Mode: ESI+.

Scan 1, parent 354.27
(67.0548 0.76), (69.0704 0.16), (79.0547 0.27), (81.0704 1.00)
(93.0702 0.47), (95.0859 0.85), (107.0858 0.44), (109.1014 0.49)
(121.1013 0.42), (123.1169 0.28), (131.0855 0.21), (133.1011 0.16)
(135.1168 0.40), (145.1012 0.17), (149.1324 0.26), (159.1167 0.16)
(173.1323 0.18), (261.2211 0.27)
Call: Fragments with one fitting formula: 149.1324 C11H17+, 145.1012 C11H13+, 135.1168 C10H15+, 133.1011 C10H13+, 131.0855 C10H11+, 123.1169 C9H15+, 109.1014 C8H13+, 107.0858 C8H11+, 95.0859 C7H11+, 93.0702 C7H9+, 81.0704 C6H9+, 79.0547 C6H7+, 69.0704 C5H9+, 67.0548 C5H7+. No formula scored well. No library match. Retention time: 6.4 min.

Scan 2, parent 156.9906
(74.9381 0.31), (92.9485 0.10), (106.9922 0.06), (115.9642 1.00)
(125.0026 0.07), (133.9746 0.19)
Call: Likely inorganic or metal-containing ion. Estimated probability 0.80. Retention time: 6.4 min.

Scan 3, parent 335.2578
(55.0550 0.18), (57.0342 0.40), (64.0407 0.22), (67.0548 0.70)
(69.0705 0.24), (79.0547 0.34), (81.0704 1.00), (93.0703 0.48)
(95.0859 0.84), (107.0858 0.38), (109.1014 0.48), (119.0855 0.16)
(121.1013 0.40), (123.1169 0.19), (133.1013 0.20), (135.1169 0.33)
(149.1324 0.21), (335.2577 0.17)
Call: Fragments with one fitting formula: 149.1324 C11H17+, 135.1169 C10H15+, 133.1013 C10H13+, 123.1169 C9H15+, 119.0855 C9H11+, 109.1014 C8H13+, 107.0858 C8H11+, 95.0859 C7H11+, 93.0703 C7H9+, 81.0704 C6H9+, 79.0547 C6H7+, 69.0705 C5H9+, 67.0548 C5H7+. No formula scored well. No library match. Retention time: 6.4 min.

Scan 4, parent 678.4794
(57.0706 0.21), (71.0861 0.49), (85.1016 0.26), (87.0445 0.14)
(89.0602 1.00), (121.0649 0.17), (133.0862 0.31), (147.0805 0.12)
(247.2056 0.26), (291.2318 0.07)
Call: Fragments with one fitting formula: 133.0862 C6H13O3+, 121.0649 C8H9O+, 89.0602 C4H9O2+, 87.0445 C4H7O2+, 85.1016 C6H13+, 71.0861 C5H11+. No formula scored well. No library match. Retention time: 6.4 min.

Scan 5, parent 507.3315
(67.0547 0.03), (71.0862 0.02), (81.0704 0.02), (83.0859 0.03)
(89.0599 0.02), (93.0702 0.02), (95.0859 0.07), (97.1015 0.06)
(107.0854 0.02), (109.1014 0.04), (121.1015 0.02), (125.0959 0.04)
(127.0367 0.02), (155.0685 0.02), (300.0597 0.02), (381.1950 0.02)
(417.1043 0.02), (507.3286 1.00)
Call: Fragments with one fitting formula: 125.0959 C8H13O+, 109.1014 C8H13+, 107.0854 C8H11+, 97.1015 C7H13+, 95.0859 C7H11+, 93.0702 C7H9+, 89.0599 C4H9O2+, 83.0859 C6H11+, 81.0704 C6H9+, 71.0862 C5H11+, 67.0547 C5H7+. No formula scored well. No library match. Retention time: 6.5 min.

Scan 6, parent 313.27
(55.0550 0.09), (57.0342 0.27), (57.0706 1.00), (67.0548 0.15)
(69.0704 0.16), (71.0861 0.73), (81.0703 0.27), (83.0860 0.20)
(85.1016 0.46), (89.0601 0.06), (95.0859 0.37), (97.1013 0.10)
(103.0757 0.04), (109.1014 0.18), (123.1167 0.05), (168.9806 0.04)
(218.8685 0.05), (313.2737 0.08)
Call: Fragments with one fitting formula: 109.1014 C8H13+, 97.1013 C7H13+, 95.0859 C7H11+, 89.0601 C4H9O2+, 85.1016 C6H13+, 83.0860 C6H11+, 81.0703 C6H9+, 71.0861 C5H11+, 69.0704 C5H9+, 67.0548 C5H7+. No formula scored well. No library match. Retention time: 6.5 min.

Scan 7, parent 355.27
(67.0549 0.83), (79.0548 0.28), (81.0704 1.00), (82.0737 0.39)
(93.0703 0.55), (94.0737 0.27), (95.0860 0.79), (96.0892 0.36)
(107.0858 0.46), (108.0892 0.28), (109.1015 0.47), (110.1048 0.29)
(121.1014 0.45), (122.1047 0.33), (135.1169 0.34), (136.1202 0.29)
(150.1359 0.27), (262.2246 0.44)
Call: Fragments with one fitting formula: 135.1169 C10H15+, 109.1015 C8H13+, 107.0858 C8H11+, 95.0860 C7H11+, 93.0703 C7H9+, 81.0704 C6H9+, 79.0548 C6H7+, 67.0549 C5H7+. No formula scored well. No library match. Retention time: 6.5 min.

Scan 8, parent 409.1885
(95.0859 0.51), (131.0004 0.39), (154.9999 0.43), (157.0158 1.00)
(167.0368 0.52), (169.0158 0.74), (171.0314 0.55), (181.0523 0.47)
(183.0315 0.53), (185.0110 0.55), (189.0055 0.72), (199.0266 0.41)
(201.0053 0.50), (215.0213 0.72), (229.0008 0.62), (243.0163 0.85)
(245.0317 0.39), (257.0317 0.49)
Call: Likely metal adduct ion. Estimated probability 0.54. Retention time: 6.6 min.

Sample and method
Source: Euphorbiaceae
MS platform: Q-Exactive Plus
Preparation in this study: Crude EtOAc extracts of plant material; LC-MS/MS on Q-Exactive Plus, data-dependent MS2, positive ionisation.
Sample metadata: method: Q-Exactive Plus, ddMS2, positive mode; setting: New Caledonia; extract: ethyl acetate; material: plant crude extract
Title: New Caledonian Euphorbiaceae part2
